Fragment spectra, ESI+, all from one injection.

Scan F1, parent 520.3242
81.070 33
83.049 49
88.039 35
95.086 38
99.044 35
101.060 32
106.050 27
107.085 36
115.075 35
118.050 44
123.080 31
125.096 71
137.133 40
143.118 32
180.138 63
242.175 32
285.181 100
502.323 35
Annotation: Tentative formulas, best first: C27H47NNaO7+ (score 0.09, explains 91%). Small ions: 143.118 C7H15N2O+, 137.133 C10H17+, 125.096 C8H13O+, 123.080 C8H11O+, 118.050 C4H8NO3+, 115.075 C6H11O2+, 107.085 C8H11+, 106.050 C3H8NO3+, 101.060 C5H9O2+, 99.044 C5H7O2+, 95.086 C7H11+, 88.039 C3H6NO2+, 83.049 C5H7O+, 81.070 C6H9+. RT 254 s.

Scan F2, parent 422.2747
83.086 20 C6H11+
93.070 20 C7H9+
95.049 30 C6H7O+
95.086 45 C7H11+
97.065 31 C6H9O+
99.044 23 C5H7O2+
107.086 37 C8H11+
109.065 27 C7H9O+
115.075 100 C6H11O2+
123.080 25 C8H11O+
125.097 41 C8H13O+
133.101 31 C10H13+
141.091 31 C8H13O2+
159.101 72 C8H15O3+
167.071 20 C9H11O3+
273.171 24 C14H25O5+
364.220 25
404.250 94
Annotation: Ion C20H40NO8+, likely [M+NH4]+ of C20H36O8; structure open. This scan alone may not settle the call. Confidence 0.72. RT 256 s.

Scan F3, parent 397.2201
79.054 17 C6H7+
81.070 13 C6H9+
83.086 20 C6H11+
93.070 10 C7H9+
97.101 83 C7H13+
107.086 30 C8H11+
109.101 10 C8H13+
111.080 5 C7H11O+
117.070 4 C9H9+
125.096 100 C8H13O+
135.080 13 C9H11O+
143.107 6 C8H15O2+
153.091 15 C9H13O2+
171.101 21 C9H15O3+
189.112 76 C9H17O4+
227.128 36 C12H19O4+
245.138 23 C12H21O5+
397.220 70 precursor
Annotation: Ion formula probably C21H33O7+. This ion alone may not settle the call. Confidence 0.78. RT 257 s.

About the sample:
Source given for the study: Homo sapiens
MS platform: Q Exactive
Sample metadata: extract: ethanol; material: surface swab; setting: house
Project: Homechem LCMS data
MassIVE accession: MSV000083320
